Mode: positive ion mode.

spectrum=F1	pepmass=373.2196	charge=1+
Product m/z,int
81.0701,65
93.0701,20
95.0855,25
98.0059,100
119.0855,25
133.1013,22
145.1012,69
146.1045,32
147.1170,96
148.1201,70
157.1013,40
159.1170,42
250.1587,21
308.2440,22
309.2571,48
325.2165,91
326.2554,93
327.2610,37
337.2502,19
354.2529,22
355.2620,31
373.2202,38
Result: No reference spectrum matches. No formula scored well. Neutral losses: CH4S to 325.2165. By mass alone: 159.1170 C12H15+, 157.1013 C12H13+, 147.1170 C11H15+, 145.1012 C11H13+, 133.1013 C10H13+, 119.0855 C9H11+, 95.0855 C7H11+, 93.0701 C7H9+, 81.0701 C6H9+. RT 5.5 min.

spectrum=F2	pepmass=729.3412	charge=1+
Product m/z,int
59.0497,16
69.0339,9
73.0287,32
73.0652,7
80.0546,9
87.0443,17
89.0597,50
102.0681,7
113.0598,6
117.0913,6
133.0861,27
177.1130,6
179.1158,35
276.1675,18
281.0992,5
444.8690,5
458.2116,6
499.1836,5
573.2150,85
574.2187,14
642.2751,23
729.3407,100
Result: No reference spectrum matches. No formula scored well. By mass alone: 133.0861 C6H13O3+, 117.0913 C6H13O2+, 113.0598 C6H9O2+, 89.0597 C4H9O2+, 87.0443 C4H7O2+, 73.0652 C4H9O+, 73.0287 C3H5O2+, 69.0339 C4H5O+, 59.0497 C3H7O+. Possible markers: 133.0861 (polyethylene glycol unit), 89.0597 (polyethylene glycol unit). RT 5.4 min.

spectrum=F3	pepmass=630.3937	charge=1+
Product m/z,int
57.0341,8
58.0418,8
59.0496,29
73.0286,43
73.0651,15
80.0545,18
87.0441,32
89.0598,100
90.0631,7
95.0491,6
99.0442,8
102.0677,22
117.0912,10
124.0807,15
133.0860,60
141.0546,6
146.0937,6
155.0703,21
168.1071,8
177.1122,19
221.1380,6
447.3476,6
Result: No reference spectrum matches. No formula scored well. By mass alone: 155.0703 C8H11O3+, 141.0546 C7H9O3+, 133.0860 C6H13O3+, 117.0912 C6H13O2+, 99.0442 C5H7O2+, 95.0491 C6H7O+, 89.0598 C4H9O2+, 87.0441 C4H7O2+, 73.0651 C4H9O+, 73.0286 C3H5O2+, 59.0496 C3H7O+, 57.0341 C3H5O+. Possible markers: 133.0860 (polyethylene glycol unit), 89.0598 (polyethylene glycol unit). RT 5.4 min.

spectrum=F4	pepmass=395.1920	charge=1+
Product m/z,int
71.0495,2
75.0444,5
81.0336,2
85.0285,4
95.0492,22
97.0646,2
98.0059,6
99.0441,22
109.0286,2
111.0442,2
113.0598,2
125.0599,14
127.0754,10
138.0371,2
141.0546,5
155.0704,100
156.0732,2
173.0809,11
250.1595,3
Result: Ion C17H31O10+, likely [M+H]+ of C17H30O10; structure open. (p = 0.80). RT 5.3 min.
Peak assignments: 173.0809 C8H13O4+ | 155.0704 C8H11O3+ | 141.0546 C7H9O3+ | 127.0754 C7H11O2+ | 125.0599 C7H9O2+ | 99.0441 C5H7O2+ | 95.0492 C6H7O+ | 85.0285 C4H5O2+ | 75.0444 C3H7O2+
Candidates for C17H30O10 [M+H]+, with the chance of each: COCC1OC(OC2C3COC(O3)C(OC)C2OC)C(OC)C(OC)C1O (in silico) 0.10 | COCC1OC(OC2C3COC(O3)C(O)C2OC)C(OC)C(OC)C1OC (in silico) 0.03 | COCC1OC(OC2C=C(OC)C(O)OC2CO)C(OC)C(OC)C1OC 0.03 | COCC1OC(OC2C3COC(O3)C(OC)C2OC)C(O)C(OC)C1OC (in silico) 0.03 | other 0.81

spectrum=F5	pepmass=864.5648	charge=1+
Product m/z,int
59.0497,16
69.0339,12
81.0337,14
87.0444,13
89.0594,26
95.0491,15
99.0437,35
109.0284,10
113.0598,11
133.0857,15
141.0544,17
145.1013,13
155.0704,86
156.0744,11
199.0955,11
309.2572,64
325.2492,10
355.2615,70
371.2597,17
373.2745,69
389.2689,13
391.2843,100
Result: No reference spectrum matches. No formula scored well. By mass alone: 155.0704 C8H11O3+, 145.1013 C11H13+, 113.0598 C6H9O2+, 109.0284 C6H5O2+, 95.0491 C6H7O+, 89.0594 C4H9O2+, 87.0444 C4H7O2+, 81.0337 C5H5O+, 69.0339 C4H5O+, 59.0497 C3H7O+. Possible markers: 89.0594 (polyethylene glycol unit). RT 5.5 min.

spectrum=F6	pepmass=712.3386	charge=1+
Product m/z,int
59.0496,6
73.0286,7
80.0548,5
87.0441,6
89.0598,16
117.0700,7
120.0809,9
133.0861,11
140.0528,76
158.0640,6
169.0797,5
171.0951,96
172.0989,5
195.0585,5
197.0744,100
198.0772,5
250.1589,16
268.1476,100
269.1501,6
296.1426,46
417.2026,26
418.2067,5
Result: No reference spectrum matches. No formula scored well. By mass alone: 133.0861 C6H13O3+, 120.0809 C8H10N+, 117.0700 C9H9+, 89.0598 C4H9O2+, 87.0441 C4H7O2+, 73.0286 C3H5O2+, 59.0496 C3H7O+. Possible markers: 89.0598 (polyethylene glycol unit). RT 5.3 min.

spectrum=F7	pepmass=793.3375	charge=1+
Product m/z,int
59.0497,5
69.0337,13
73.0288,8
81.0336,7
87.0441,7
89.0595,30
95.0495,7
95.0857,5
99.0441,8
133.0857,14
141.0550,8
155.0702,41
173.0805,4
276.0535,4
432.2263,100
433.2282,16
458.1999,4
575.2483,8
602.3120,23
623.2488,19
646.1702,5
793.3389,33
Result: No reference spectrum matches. No formula scored well. By mass alone: 155.0702 C8H11O3+, 141.0550 C7H9O3+, 99.0441 C5H7O2+, 95.0857 C7H11+, 95.0495 C6H7O+, 89.0595 C4H9O2+, 87.0441 C4H7O2+, 81.0336 C5H5O+, 73.0288 C3H5O2+, 69.0337 C4H5O+. Possible markers: 89.0595 (polyethylene glycol unit). RT 5.4 min.

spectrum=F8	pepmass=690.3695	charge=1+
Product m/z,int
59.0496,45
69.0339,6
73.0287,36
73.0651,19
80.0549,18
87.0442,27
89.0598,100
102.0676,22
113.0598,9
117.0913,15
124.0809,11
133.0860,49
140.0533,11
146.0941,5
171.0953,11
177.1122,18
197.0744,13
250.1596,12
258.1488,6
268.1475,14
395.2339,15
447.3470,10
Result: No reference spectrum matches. No formula scored well. By mass alone: 133.0860 C6H13O3+, 117.0913 C6H13O2+, 113.0598 C6H9O2+, 89.0598 C4H9O2+, 87.0442 C4H7O2+, 73.0651 C4H9O+, 73.0287 C3H5O2+, 69.0339 C4H5O+, 59.0496 C3H7O+. Possible markers: 133.0860 (polyethylene glycol unit), 89.0598 (polyethylene glycol unit). RT 5.4 min.

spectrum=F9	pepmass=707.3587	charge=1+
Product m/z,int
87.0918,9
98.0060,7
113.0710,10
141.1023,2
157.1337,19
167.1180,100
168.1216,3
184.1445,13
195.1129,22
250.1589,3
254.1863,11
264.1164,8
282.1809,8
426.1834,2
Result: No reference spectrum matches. No formula scored well. By mass alone: 167.1180 C9H15N2O+, 157.1337 C8H17N2O+, 113.0710 C5H9N2O+, 87.0918 C4H11N2+. RT 5.3 min.

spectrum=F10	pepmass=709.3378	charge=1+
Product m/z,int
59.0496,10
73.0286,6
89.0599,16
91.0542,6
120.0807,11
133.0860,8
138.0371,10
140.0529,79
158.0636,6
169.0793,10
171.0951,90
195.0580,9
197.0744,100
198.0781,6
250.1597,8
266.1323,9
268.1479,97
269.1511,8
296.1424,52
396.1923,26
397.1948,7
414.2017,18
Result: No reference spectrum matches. No formula scored well. By mass alone: 133.0860 C6H13O3+, 120.0807 C8H10N+, 91.0542 C7H7+, 89.0599 C4H9O2+, 73.0286 C3H5O2+, 59.0496 C3H7O+. Possible markers: 89.0599 (polyethylene glycol unit). RT 5.5 min.

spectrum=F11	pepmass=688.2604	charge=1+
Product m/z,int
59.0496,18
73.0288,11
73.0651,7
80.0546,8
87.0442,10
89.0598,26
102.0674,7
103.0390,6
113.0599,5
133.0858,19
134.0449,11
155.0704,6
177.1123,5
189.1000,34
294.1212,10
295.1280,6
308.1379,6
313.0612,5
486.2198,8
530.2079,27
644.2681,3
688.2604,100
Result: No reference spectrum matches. No formula scored well. By mass alone: 155.0704 C8H11O3+, 133.0858 C6H13O3+, 113.0599 C6H9O2+, 103.0390 C4H7O3+, 89.0598 C4H9O2+, 87.0442 C4H7O2+, 73.0651 C4H9O+, 73.0288 C3H5O2+, 59.0496 C3H7O+. Possible markers: 133.0858 (polyethylene glycol unit), 89.0598 (polyethylene glycol unit). RT 5.4 min.

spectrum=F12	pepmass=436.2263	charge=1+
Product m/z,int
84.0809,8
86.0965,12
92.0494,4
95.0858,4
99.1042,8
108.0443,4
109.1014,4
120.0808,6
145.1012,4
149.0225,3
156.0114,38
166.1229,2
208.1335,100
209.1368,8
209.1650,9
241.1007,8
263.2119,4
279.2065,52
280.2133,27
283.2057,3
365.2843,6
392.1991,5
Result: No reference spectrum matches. Candidate ion formulas, none certain: C22H34N3O4S+ (96% of fragment height). By mass alone: 120.0808 C8H10N+, 86.0965 C5H12N+, 84.0809 C5H10N+. RT 5.4 min.

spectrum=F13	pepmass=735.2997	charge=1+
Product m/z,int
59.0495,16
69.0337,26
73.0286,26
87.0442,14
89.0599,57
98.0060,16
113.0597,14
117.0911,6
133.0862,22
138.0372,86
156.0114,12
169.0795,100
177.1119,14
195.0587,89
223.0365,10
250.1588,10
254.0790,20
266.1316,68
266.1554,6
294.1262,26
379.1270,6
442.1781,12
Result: Ion C37H47N6O6S2+, likely [M+H]+ of C37H46N6O6S2; structure open. Class: Carboxylic acids and derivatives. (p = 0.85). RT 5.3 min.
Peak assignments: 294.1262 C14H20N3O2S+ | 266.1316 C13H20N3OS+ | 195.0587 C9H11N2OS+ | 169.0795 C8H13N2S+ | 156.0114 C6H6NO2S+ | 138.0372 C7H8NS+ | 117.0911 C6H13O2+ | 113.0597 C6H9O2+ | 98.0060 C4H4NS+ | 87.0442 C4H7O2+ | 73.0286 C3H5O2+ | 69.0337 C4H5O+ | 59.0495 C3H7O+

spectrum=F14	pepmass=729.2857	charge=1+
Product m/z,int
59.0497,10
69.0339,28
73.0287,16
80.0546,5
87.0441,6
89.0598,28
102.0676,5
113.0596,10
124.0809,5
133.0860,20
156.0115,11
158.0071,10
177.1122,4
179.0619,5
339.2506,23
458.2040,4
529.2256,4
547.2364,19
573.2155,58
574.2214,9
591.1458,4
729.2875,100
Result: Ion C36H46N6NaO5S2+, likely [M+Na]+ of C36H46N6O5S2; structure open. Class: Carboxylic acids and derivatives. (p = 0.74). RT 5.4 min.
Peak assignments: 729.2875 precursor | 179.0619 C7H12N2NaS+ | 156.0115 C6H6NO2S+ | 113.0596 C6H9O2+ | 87.0441 C4H7O2+ | 73.0287 C3H5O2+ | 69.0339 C4H5O+ | 59.0497 C3H7O+
Candidates for C36H46N6O5S2 [M+Na]+, with the chance of each: CCc1nc(CN(C)C(=O)NC(C(=O)NC(Cc2ccccc2)CC(O)C(Cc2ccccc2)NC(=O)OCc2cncs2)C(C)C)cs1 0.30 | CC(C)c1nc(CNC(=O)NC(C(=O)NC(Cc2ccccc2)CC(O)C(Cc2ccccc2)NC(=O)OCc2cncs2)C(C)C)cs1 0.06 | CC(C)c1nc(CNC(=O)NC(C(=O)NC(Cc2ccccc2)C(O)CC(Cc2ccccc2)NC(=O)OCc2cncs2)C(C)C)cs1 (in silico) 0.04 | other 0.60

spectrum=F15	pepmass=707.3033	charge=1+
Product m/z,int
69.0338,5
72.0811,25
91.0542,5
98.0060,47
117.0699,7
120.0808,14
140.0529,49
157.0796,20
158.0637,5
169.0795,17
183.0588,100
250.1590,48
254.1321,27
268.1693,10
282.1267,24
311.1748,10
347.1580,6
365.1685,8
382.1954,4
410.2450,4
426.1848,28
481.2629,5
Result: Tentatively CC(C)c1nc(CNC(=O)NC(C(=O)NC(Cc2ccccc2)CC(O)C(Cc2ccccc2)NC(=O)OCc2cncs2)C(C)C)cs1 or a related isomer (C36H46N6O5S2, [M+H]+). Class: Carboxylic acids and derivatives. (p = 0.52). RT 5.4 min.
Peak assignments: 254.1321 C12H20N3OS+ | 183.0588 C8H11N2OS+ | 169.0795 C8H13N2S+ | 158.0637 C7H12NOS+ | 157.0796 C7H13N2S+ | 140.0529 C7H10NS+ | 120.0808 C8H10N+ | 117.0699 C9H9+ | 98.0060 C4H4NS+ | 91.0542 C7H7+ | 72.0811 C4H10N+ | 69.0338 C4H5O+
Candidates for C36H46N6O5S2 [M+H]+, with the chance of each: CC(C)c1nc(CNC(=O)NC(C(=O)NC(Cc2ccccc2)CC(O)C(Cc2ccccc2)NC(=O)OCc2cncs2)C(C)C)cs1 0.40 | CC(C)c1nc(CNC(=O)NC(C(=O)NC(Cc2ccccc2)C(O)CC(Cc2ccccc2)NC(=O)OCc2cncs2)C(C)C)cs1 (in silico) 0.04 | other 0.56

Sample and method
Source: Homo sapiens
MS platform: Q Exactive
Method: C18 RP UHPLC positive, Q Exactive
Material: stool
Treatment: stored dry (no buffer)
Title: Neurogerm Core buffer-stored samples.
MassIVE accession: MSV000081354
